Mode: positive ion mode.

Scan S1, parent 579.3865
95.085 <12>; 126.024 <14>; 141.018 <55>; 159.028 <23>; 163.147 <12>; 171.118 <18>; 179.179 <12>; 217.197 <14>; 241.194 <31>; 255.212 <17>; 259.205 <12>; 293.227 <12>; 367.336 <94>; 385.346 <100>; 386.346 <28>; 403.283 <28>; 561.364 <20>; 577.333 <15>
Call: Best ion formula, uncertain: C33H55O8+. Retention 7.8 min.
Fragment ions: 95.085 C7H11+; 141.018 C6H5O4+; 159.028 C6H7O5+; 163.147 C12H19+; 171.118 C13H15+; 179.179 C13H23+; 217.197 C16H25+; 241.194 C18H25+; 255.212 C19H27+; 259.205 C18H27O+; 293.227 C22H29+; 367.336 C27H43+; 385.346 C27H45O+; 403.283 C25H39O4+

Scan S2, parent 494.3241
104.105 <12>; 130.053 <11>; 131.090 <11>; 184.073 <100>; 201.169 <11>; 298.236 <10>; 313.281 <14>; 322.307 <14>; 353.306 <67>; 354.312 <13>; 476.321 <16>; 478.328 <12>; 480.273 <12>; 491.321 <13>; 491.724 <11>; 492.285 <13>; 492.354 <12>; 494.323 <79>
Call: Best ion formula, uncertain: C24H49NO7P+. Likely class: Glycerophospholipids. Retention 8.1 min.
Fragment ions: 184.073 C5H15NO4P+; 298.236 C17H32NO3+; 322.307 C21H40NO+; 353.306 C22H41O3+; 494.323 C24H49NO7P+ (precursor)

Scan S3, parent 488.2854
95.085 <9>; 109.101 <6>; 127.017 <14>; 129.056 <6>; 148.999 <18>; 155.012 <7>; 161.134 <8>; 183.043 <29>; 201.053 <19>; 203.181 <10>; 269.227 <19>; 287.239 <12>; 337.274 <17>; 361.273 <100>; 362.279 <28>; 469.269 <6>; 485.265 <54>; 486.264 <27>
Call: Best ion formula, uncertain: C26H44NNaO4P+. May be an in-source fragment. Retention 8.3 min.

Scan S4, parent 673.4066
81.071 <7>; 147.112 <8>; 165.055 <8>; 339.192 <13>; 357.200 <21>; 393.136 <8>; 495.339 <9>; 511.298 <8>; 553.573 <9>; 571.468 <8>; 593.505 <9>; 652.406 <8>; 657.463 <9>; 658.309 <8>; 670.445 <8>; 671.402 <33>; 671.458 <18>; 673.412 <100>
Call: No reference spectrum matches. No formula scored well. By mass alone: 147.112 C6H15N2O2+, 81.071 C6H9+. Retention 9.4 min.

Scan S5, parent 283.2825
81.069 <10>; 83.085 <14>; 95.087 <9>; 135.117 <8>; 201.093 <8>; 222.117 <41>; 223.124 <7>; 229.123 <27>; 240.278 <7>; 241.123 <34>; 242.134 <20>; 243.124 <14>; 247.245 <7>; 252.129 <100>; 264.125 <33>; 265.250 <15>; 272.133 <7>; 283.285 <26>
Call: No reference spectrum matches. No formula scored well. By mass alone: 83.085 C6H11+. Retention 9.5 min.

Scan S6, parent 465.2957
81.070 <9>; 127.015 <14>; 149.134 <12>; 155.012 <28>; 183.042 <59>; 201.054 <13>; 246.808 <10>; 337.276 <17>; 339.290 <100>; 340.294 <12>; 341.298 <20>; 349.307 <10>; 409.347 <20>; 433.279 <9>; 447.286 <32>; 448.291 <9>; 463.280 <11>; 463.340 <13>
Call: Best ion formula, uncertain: C23H46O7P+. Retention 9.8 min.
Possible structures for C23H45O7P [M+H]+ (probability): CCCCCCCCC=CCCCCCCCC(=O)OCC(O)COP(=O)(O)OCC (38%); CCCCCCCCC=CCCCCCCCC(=O)OCC(O)COP(=O)(OC)OC (14%); other (48%)
Fragment ions: 81.070 C6H9+; 127.015 C2H8O4P+; 183.042 C5H12O5P+; 337.276 C21H37O3+; 339.290 C21H39O3+; 447.286 C23H44O6P+

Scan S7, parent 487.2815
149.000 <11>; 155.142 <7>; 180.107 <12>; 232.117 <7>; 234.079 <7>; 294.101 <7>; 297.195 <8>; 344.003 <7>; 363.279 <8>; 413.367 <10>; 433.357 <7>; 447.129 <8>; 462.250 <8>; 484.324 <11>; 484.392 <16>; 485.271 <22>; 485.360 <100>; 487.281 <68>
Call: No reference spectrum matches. No formula scored well. Retention 10.1 min.

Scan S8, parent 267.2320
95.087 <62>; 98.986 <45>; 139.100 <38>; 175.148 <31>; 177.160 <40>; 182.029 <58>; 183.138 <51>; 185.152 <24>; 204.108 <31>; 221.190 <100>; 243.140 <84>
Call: [M+H]+ of C17H30O2; best candidate, uncertain: Hydroprene, CCOC(=O)C=C(C)C=CCC(C)CCCC(C)C. Retention 10.2 min.

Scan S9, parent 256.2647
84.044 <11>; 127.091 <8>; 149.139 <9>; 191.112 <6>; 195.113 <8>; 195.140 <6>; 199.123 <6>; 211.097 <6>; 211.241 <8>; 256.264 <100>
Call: Best ion formula, uncertain: C16H34NO+. This scan alone may not settle the call. Retention 10.5 min.

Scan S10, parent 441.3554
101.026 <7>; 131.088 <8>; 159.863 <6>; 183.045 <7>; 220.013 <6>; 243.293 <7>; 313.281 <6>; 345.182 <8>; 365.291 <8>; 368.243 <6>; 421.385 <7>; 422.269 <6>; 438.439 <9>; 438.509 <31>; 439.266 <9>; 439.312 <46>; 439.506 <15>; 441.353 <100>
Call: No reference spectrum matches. No formula scored well. Retention 10.6 min.

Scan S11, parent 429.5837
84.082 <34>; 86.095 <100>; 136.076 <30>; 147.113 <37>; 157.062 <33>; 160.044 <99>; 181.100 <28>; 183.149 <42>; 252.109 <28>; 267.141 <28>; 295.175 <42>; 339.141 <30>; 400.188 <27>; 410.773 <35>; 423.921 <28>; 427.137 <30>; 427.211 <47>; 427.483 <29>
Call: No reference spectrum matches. No formula scored well. By mass alone: 86.095 C5H12N+, 84.082 C5H10N+. Retention 15.0 min.

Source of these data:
Species: Mus musculus
MS platform: maXis
Run details: strain: C57Bl/6; extract: ethanol-water (9:1); treatment: high-fat diet; method: reverse phase C18, ESI positive, maXis Impact HD; health: NASH, obesity, HCC,CD8KO, ABX; time: 11 months; antibiotics: ampicillin, vancomycin, neomycin, metronidazole; material: feces; genotype: Cd8a knockout
Study: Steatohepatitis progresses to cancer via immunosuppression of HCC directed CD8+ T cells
